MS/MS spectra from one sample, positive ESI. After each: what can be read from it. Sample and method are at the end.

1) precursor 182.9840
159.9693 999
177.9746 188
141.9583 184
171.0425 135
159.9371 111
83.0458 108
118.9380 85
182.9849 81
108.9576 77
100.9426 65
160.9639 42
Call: Reads as inorganic or metal-containing ion. Retention time: 60 s.

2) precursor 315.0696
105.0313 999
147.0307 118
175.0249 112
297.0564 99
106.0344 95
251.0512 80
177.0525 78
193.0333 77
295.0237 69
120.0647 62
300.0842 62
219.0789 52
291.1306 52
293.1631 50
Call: Ion formula C13H15O9+; adduct and structure open. This scan alone may not settle the call. Some main peaks are unassigned, so the spectrum may be mixed. Retention time: 58 s.

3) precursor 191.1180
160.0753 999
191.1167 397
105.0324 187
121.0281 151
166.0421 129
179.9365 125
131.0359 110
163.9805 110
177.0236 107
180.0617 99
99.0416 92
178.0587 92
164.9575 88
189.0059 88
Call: Ion formula probably C11H15N2O+. Retention time: 51 s.
Peak formulas, by exact mass: 191.1167: precursor; 160.0753: C10H10NO+; 105.0324: C7H5O+
Candidates for C11H14N2O [M+H]+, with the chance of each: N-Methylserotonin, CNCCc1c[nH]c2ccc(O)cc12: 24%; Norpsilocin, CNCCc1c[nH]c2cccc(O)c12: 16%; CN1CCCC1=Nc1ccccc1O (in silico): 3%; none of these: 57%

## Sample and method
Sample origin: Citrus sinensis
Instrument: maXis 4G
This injection: extract: ethanol (100%); material: leaf
Study: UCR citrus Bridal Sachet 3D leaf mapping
Tags: citrus, orange, HLB, greening, leaf
